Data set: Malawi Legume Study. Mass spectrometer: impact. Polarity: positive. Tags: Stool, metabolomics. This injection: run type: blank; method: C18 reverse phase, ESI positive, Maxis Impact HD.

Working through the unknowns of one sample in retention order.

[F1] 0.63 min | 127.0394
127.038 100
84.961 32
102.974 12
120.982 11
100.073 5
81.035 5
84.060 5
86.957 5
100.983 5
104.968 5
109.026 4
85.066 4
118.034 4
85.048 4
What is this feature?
Likely inorganic or metal-containing ion.

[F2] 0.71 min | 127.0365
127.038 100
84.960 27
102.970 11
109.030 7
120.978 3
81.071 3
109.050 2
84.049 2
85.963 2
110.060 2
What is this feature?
Likely inorganic or metal-containing ion.

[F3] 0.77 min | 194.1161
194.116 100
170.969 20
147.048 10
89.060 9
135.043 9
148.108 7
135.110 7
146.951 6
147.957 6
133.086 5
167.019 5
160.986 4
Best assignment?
Ion formula probably C11H16NO2+. A better scan would help confirm this.

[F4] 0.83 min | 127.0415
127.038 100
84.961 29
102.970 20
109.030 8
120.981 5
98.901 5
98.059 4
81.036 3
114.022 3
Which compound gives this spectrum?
Precursor loses CH2O2 to 81.036. Low-mass fragments fit 109.030 C6H5O2+.

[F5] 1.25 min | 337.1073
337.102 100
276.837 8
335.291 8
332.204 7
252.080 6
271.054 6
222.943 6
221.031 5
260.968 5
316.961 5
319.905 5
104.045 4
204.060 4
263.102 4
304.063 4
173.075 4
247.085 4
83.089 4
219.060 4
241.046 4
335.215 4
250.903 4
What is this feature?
Ion formula probably C18H18NaO5+. This ion alone may not settle the call.

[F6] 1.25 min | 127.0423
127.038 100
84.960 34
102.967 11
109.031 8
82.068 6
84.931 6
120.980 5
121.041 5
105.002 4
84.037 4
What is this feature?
Precursor loses H2O to 109.031, HNCO to 84.037.

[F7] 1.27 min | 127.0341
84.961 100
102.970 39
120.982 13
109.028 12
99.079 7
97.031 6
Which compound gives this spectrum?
Likely inorganic or metal-containing ion.

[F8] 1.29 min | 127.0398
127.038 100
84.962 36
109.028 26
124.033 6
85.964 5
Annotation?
Ion formula probably C6H7O3+.

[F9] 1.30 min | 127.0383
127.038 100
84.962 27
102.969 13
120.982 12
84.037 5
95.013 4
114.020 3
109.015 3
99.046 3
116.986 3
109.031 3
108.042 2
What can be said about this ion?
Likely inorganic or metal-containing ion.

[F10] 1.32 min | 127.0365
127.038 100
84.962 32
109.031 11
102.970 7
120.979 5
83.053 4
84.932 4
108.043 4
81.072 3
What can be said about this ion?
Likely inorganic or metal-containing ion.

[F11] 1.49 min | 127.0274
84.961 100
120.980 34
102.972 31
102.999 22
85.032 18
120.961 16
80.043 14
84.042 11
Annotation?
Likely inorganic or metal-containing ion.

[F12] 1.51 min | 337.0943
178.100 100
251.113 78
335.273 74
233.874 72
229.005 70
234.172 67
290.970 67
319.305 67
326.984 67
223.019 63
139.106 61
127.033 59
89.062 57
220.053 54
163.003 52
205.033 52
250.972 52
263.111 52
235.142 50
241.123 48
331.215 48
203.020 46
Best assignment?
Ion formula probably C16H18ClN2O4+. A better scan would help confirm this.

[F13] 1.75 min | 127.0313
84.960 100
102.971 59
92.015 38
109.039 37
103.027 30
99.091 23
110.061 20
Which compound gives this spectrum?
Not annotated.

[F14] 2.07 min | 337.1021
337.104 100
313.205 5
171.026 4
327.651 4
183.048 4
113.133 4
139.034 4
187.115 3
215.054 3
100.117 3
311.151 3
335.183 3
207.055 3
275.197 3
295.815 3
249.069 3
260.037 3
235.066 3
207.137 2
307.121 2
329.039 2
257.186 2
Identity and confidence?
Ion formula probably C18H18NaO5+. This ion alone may not settle the call.

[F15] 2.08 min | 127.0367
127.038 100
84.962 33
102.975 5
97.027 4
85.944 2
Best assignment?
Likely inorganic or metal-containing ion. A better scan would help confirm this.

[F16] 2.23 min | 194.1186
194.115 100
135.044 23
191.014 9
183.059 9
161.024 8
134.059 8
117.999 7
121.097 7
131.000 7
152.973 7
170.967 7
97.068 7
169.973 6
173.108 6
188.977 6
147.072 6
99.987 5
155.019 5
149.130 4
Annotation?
Precursor loses C3H9N to 135.044.

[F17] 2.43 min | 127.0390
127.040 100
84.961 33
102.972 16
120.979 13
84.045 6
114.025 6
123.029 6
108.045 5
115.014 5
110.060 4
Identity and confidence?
Likely inorganic or metal-containing ion.

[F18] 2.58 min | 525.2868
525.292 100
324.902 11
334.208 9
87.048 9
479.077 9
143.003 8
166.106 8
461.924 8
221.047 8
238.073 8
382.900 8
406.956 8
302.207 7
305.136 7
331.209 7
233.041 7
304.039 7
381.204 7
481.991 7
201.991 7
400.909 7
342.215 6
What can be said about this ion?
Ion formula probably C22H46NaO12+. This ion alone may not settle the call.

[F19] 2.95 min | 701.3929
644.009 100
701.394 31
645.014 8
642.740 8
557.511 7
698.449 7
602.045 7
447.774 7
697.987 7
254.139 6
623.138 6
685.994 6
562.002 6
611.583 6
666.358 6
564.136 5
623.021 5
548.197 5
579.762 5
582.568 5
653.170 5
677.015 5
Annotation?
Ion formula probably C30H62NaO16+. This ion alone may not settle the call. Much of the strong signal is not assigned to this ion.

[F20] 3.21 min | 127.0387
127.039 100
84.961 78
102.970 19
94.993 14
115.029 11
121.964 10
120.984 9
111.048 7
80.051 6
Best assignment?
Likely inorganic or metal-containing ion.

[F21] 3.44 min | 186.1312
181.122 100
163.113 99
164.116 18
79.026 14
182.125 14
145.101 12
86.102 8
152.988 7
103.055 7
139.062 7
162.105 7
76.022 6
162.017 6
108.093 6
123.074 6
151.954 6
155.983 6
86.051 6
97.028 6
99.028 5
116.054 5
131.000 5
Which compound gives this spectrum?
No annotation.

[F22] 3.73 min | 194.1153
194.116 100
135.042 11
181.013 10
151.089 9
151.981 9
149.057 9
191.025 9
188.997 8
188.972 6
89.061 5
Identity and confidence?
C9H17NNaO2+; most likely C9H17NO2 as [M+Na]+. No structure assigned.
